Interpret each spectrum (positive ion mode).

Spectrum(spectrum_id="F1", pepmass=701.2426, m_z=[155.075, 161.095, 181.048, 199.062, 222.147, 343.110, 359.124, 364.730, 568.828, 699.423], ab=[13, 10, 100, 24, 12, 39, 11, 12, 10, 41], ion=["", "C11H13O+", "C9H9O4+", "", "", "C26H15O+", "C23H19O4+", "", "", ""])
Interpretation: C35H41O15+; most likely C35H40O15 as [M+H]+. No structure assigned. A better scan would help confirm this. Retention time: 3.1 min.
Chance of each structure for C35H40O15 [M+H]+: COc1cc(C2OCC3C(c4ccc(OC5OC(COC(=O)c6cc(OC)c(O)c(OC)c6)C(O)C(O)C5O)c(OC)c4)OCC23)ccc1O (in silico) 0.13 | something else 0.87

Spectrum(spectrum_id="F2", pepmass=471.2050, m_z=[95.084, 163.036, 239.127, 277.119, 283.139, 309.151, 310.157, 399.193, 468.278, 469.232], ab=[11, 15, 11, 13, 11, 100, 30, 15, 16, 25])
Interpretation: Tentative composition C26H31O8+. A better scan would help confirm this. Retention time: 3.3 min.

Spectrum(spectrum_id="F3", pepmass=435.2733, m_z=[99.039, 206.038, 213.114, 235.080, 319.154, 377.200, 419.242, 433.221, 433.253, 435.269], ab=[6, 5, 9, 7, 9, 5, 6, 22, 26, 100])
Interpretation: No formula scored well. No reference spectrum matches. Retention time: 3.3 min.

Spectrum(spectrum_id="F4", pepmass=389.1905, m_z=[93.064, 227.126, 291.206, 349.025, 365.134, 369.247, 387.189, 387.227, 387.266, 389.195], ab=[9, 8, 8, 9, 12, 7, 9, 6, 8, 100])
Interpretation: Tentative composition C20H30NaO6+. A better scan would help confirm this. Retention time: 4.1 min.

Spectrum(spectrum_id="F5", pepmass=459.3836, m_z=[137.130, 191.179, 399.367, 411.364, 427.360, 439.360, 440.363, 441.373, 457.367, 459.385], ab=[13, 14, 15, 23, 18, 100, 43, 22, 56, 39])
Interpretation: Tentative composition C30H51O3+. Retention time: 5.8 min.

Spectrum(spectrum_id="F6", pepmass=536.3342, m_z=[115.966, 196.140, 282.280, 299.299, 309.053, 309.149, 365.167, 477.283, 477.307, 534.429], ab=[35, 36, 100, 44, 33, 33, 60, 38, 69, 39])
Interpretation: No formula scored well. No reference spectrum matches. Retention time: 6.3 min.

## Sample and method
Sample origin: Homo sapiens
MS platform: maXis
Material: skin
Clinical group: healthy
Data set: DrugMetabolism
Tags: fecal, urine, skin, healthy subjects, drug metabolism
